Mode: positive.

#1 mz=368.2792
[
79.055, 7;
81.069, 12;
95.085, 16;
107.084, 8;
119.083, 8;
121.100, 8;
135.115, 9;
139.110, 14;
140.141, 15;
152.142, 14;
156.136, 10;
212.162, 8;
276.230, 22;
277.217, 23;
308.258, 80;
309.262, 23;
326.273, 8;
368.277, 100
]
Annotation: Ion formula C21H38NO4+; adduct and structure open. Retention time: 7.2 min.

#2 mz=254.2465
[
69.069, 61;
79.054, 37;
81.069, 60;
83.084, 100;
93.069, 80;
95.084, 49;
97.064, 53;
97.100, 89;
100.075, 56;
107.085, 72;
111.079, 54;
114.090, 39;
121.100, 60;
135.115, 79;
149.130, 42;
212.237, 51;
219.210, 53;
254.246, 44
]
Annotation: Ion C16H32NO+, likely [M+H]+ of C16H31NO; structure open. Class: Fatty Acyls. Retention time: 7.3 min.
Peaks:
m/z 254.246 C16H32NO+ (precursor)
m/z 219.210 C16H27+ (loss of H2O + NH3)
m/z 135.115 C10H15+ (loss of C6H17NO)
m/z 121.100 C9H13+ (loss of C7H19NO)
m/z 114.090 C6H12NO+ (loss of C10H20)
m/z 111.079 C7H11O+ (loss of C9H21N)
m/z 107.085 C8H11+ (loss of C8H21NO)
m/z 100.075 C5H10NO+ (loss of C11H22)
m/z 97.100 C7H13+ (loss of C9H19NO)
m/z 97.064 C6H9O+ (loss of C10H23N)
m/z 95.084 C7H11+ (loss of C9H21NO)
m/z 93.069 C7H9+ (loss of C9H23NO)
m/z 83.084 C6H11+ (loss of C10H21NO)
m/z 81.069 C6H9+ (loss of C10H23NO)
m/z 79.054 C6H7+ (loss of C10H25NO)
m/z 69.069 C5H9+ (loss of C11H23NO)

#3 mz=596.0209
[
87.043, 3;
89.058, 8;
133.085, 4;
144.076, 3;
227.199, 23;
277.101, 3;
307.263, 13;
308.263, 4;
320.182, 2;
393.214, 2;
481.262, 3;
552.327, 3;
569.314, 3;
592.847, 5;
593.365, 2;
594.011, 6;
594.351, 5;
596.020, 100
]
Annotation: Fragments with one fitting formula: 144.076 C5H10N3O2+, 133.085 C6H13O3+, 87.043 C4H7O2+. Often a marker: 133.085 (polyethylene glycol unit); isomers are possible. No formula scored well. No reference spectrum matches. Retention time: 7.5 min.

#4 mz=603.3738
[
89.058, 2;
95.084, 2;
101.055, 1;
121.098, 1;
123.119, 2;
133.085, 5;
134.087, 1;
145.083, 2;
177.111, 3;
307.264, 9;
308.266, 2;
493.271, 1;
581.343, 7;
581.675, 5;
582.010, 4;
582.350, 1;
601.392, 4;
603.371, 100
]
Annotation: No formula scored well. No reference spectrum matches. Retention time: 7.5 min.

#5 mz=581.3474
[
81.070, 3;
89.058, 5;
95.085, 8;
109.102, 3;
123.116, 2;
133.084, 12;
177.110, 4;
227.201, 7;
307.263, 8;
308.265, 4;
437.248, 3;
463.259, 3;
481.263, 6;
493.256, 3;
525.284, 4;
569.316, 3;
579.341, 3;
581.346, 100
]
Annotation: Fragments with one fitting formula: 133.084 C6H13O3+, 123.116 C9H15+. Often a marker: 133.084 (polyethylene glycol unit); isomers are possible. No formula scored well. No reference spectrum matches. Retention time: 7.5 min.

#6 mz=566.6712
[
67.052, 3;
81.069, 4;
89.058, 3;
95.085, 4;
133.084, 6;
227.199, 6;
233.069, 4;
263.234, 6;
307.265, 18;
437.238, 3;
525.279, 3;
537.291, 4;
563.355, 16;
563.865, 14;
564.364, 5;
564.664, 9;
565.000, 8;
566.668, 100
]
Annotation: Reads as inorganic or metal-containing ion. This scan alone may not settle the call. Retention time: 7.5 min.

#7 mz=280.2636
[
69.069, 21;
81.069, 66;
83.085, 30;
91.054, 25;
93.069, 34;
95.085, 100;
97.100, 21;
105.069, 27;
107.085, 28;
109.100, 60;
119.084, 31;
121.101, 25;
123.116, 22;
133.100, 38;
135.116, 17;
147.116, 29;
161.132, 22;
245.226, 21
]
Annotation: Tentatively the lipid FA 18:2 amide (C18H33NO, [M+H]+). Retention time: 7.6 min.
Peaks:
m/z 147.116 C11H15+ (loss of C7H19NO)
m/z 135.116 C10H15+ (loss of C8H19NO)
m/z 133.100 C10H13+ (loss of C8H21NO)
m/z 123.116 C9H15+ (loss of C9H19NO)
m/z 121.101 C9H13+ (loss of C9H21NO)
m/z 119.084 C9H11+ (loss of C9H23NO)
m/z 109.100 C8H13+ (loss of C10H21NO)
m/z 107.085 C8H11+ (loss of C10H23NO)
m/z 105.069 C8H9+ (loss of C10H25NO)
m/z 97.100 C7H13+ (loss of C11H21NO)
m/z 95.085 C7H11+ (loss of C11H23NO)
m/z 93.069 C7H9+ (loss of C11H25NO)
m/z 91.054 C7H7+ (loss of C11H27NO)
m/z 83.085 C6H11+ (loss of C12H23NO)
m/z 81.069 C6H9+ (loss of C12H25NO)
m/z 69.069 C5H9+

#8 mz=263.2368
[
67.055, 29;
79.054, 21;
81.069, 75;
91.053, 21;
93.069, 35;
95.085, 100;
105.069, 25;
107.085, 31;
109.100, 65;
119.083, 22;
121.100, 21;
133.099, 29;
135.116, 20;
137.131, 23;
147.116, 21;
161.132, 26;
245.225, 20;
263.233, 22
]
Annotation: Ion formula C18H31O+; adduct and structure open. Class: Fatty Acyls. Retention time: 7.6 min.
Peaks:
m/z 263.233 C18H31O+ (precursor)
m/z 245.225 C18H29+ (loss of H2O)
m/z 147.116 C11H15+ (loss of C7H16O)
m/z 137.131 C10H17+ (loss of C8H14O)
m/z 135.116 C10H15+ (loss of C8H16O)
m/z 133.099 C10H13+ (loss of C8H18O)
m/z 121.100 C9H13+ (loss of C9H18O)
m/z 109.100 C8H13+ (loss of C10H18O)
m/z 107.085 C8H11+ (loss of C10H20O)
m/z 105.069 C8H9+ (loss of C10H22O)
m/z 95.085 C7H11+ (loss of C11H20O)
m/z 93.069 C7H9+ (loss of C11H22O)
m/z 91.053 C7H7+ (loss of C11H24O)
m/z 81.069 C6H9+ (loss of C12H22O)
m/z 79.054 C6H7+ (loss of C12H24O)

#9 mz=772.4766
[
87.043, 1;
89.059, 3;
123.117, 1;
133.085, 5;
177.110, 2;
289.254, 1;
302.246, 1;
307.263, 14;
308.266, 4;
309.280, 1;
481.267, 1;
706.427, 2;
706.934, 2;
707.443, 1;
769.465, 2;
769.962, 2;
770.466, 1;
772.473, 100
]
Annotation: Fragments with one fitting formula: 133.085 C6H13O3+, 89.059 C4H9O2+, 87.043 C4H7O2+. Often a marker: 133.085 (polyethylene glycol unit), 89.059 (polyethylene glycol unit); isomers are possible. No formula scored well. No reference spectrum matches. Retention time: 7.6 min.

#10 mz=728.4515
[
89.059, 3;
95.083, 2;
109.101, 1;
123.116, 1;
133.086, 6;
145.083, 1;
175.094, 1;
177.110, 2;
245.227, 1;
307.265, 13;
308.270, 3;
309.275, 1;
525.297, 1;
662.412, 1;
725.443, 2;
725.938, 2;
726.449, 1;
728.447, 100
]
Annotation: Fragments with one fitting formula: 123.116 C9H15+, 109.101 C8H13+, 89.059 C4H9O2+. Often a marker: 89.059 (polyethylene glycol unit); isomers are possible. No formula scored well. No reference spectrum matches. Retention time: 7.6 min.

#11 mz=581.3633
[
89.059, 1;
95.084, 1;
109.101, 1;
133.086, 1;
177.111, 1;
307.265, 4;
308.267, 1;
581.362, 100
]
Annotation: Fragments with one fitting formula: 109.101 C8H13+, 89.059 C4H9O2+. No formula scored well. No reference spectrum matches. Retention time: 7.9 min.

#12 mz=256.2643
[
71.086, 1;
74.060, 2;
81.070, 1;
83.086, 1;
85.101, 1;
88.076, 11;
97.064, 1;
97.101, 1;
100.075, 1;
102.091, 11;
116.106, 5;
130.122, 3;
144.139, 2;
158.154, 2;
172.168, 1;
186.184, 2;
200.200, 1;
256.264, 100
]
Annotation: Precursor loses C4H8 to 200.200. Fragments with one fitting formula: 130.122 C7H16NO+, 116.106 C6H14NO+, 102.091 C5H12NO+, 100.075 C5H10NO+, 85.101 C6H13+. No formula scored well. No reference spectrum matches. Retention time: 7.9 min.

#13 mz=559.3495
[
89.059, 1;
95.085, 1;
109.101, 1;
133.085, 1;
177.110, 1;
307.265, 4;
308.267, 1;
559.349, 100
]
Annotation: Fragments with one fitting formula: 133.085 C6H13O3+, 89.059 C4H9O2+. Often a marker: 133.085 (polyethylene glycol unit), 89.059 (polyethylene glycol unit); isomers are possible. No formula scored well. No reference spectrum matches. Retention time: 7.9 min.

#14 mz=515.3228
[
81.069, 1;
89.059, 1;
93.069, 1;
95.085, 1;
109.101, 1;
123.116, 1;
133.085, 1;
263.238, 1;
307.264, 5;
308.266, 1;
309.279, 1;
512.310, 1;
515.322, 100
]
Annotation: Fragments with one fitting formula: 123.116 C9H15+, 109.101 C8H13+, 95.085 C7H11+, 93.069 C7H9+, 89.059 C4H9O2+, 81.069 C6H9+. Often a marker: 89.059 (polyethylene glycol unit); isomers are possible. No formula scored well. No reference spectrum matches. Retention time: 7.9 min.

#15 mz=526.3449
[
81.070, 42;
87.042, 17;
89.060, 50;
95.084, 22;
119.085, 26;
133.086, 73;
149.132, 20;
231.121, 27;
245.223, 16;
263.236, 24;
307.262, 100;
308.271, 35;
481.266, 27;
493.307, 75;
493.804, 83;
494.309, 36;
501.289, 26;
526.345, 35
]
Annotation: Fragments with one fitting formula: 95.084 C7H11+, 81.070 C6H9+. No formula scored well. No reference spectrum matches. Retention time: 8.0 min.

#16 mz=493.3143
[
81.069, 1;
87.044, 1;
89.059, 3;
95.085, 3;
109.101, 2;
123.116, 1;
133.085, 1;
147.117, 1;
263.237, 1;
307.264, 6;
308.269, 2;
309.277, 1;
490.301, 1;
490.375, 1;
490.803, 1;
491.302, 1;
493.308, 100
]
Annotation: Fragments with one fitting formula: 123.116 C9H15+, 109.101 C8H13+, 95.085 C7H11+, 89.059 C4H9O2+, 81.069 C6H9+. Often a marker: 89.059 (polyethylene glycol unit); isomers are possible. No formula scored well. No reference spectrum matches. Retention time: 8.0 min.

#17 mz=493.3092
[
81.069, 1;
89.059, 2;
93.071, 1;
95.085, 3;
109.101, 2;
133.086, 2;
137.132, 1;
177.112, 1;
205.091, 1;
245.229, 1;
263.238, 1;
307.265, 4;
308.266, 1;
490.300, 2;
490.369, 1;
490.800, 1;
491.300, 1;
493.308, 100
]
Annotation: Fragments with one fitting formula: 137.132 C10H17+, 95.085 C7H11+, 89.059 C4H9O2+, 81.069 C6H9+. Often a marker: 89.059 (polyethylene glycol unit); isomers are possible. No formula scored well. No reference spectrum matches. Retention time: 8.0 min.

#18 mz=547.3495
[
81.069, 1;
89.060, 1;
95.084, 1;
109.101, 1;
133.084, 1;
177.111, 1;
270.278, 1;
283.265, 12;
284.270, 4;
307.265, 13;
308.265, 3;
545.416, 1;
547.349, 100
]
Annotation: Fragments with one fitting formula: 133.084 C6H13O3+, 81.069 C6H9+. No formula scored well. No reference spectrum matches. Retention time: 8.2 min.

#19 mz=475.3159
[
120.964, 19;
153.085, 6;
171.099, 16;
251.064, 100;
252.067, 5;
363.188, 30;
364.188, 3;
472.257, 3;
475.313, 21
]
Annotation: Ion C23H49NaO6P+, likely [M+Na]+ of C23H49O6P; structure open. Class: Organic phosphoric acids and derivatives. Retention time: 8.6 min.
Peaks:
m/z 475.313 C23H49NaO6P+ (precursor)
m/z 363.188 C15H33NaO6P+ (loss of C8H16)
m/z 251.064 C7H17NaO6P+
m/z 171.099 C9H15O3+

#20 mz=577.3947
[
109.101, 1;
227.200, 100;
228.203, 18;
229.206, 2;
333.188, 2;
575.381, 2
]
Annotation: Ion formula probably C30H57O10+. This scan alone may not settle the call. Retention time: 9.5 min.

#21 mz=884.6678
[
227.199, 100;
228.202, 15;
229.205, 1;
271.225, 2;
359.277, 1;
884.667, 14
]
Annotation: [M+NH4]+ of C46H90O14; probably CCCCCCCCCCCC(=O)OCCOCCOCCOCCOCCOCCOCCOCCOCCOCCOCCOC(=O)CCCCCCCCCCC or a near isomer. Class: Glycerolipids. Retention time: 9.7 min.
Structure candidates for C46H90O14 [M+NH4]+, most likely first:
CCCCCCCCCCCC(=O)OCCOCCOCCOCCOCCOCCOCCOCCOCCOCCOCCOC(=O)CCCCCCCCCCC 0.79
other 0.21
Peaks:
m/z 884.667 C46H94NO14+ (precursor)
m/z 227.199 C14H27O2+

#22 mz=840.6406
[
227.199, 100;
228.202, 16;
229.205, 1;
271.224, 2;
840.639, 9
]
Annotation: [M+NH4]+ of C44H86O13; probably CCCCCCCCCCCC(=O)OCCOCCOCCOCCOCCOCCOCCOCCOCCOCCOC(=O)CCCCCCCCCCC or a near isomer. Retention time: 9.8 min.
Structure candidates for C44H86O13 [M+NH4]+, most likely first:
CCCCCCCCCCCC(=O)OCCOCCOCCOCCOCCOCCOCCOCCOCCOCCOC(=O)CCCCCCCCCCC 0.79
other 0.21
Peaks:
m/z 840.639 C44H90NO13+ (precursor)
m/z 227.199 C14H27O2+

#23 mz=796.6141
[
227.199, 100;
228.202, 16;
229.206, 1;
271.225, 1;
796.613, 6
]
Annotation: [M+NH4]+ of C42H82O12; a weak lead is CCCCCCCCCCCC(=O)OCCOCCOCCOCCOCCOCCOCCOCCOCCOC(=O)CCCCCCCCCCC or something close to it. Retention time: 9.8 min.
Structure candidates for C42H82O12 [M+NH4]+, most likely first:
CCCCCCCCCCCC(=O)OCCOCCOCCOCCOCCOCCOCCOCCOCCOC(=O)CCCCCCCCCCC 0.57
CCCCCCCCCCCCCC(=O)OCCOCCOCCOCCOCCOCCOCCOCCOCCOC(=O)CCCCCCCCC (in silico) 0.03
other 0.40
Peaks:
m/z 796.613 C42H86NO12+ (precursor)
m/z 227.199 C14H27O2+

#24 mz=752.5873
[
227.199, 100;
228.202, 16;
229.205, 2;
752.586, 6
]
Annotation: [M+NH4]+ of C40H78O11; a weak lead is CCCCCCCCCCCC(=O)OCCOCCOCCOCCOCCOCCOCCOCCOC(=O)CCCCCCCCCCC or something close to it. Retention time: 9.8 min.
Structure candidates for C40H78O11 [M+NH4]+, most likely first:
CCCCCCCCCCCC(=O)OCCOCCOCCOCCOCCOCCOCCOCCOC(=O)CCCCCCCCCCC 0.67
other 0.33
Peaks:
m/z 752.586 C40H82NO11+ (precursor)
m/z 227.199 C14H27O2+

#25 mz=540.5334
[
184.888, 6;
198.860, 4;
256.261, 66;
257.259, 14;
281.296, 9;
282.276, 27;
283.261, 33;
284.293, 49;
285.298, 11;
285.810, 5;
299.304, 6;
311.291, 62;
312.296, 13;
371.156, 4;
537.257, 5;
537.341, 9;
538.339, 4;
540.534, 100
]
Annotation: Candidate ion formulas, none certain: C34H70NO3+, score 0.45. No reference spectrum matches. Retention time: 10.1 min.

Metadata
Source given for the study: Marine Sediment
Mass spectrometer: impact
Material: marine reef sediment
Extract: 50% methanol
Method: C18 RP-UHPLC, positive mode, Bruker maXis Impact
Project: SEED Sediment Samples Dec 2018
Keywords: Marine Sediment, Reef, Soil
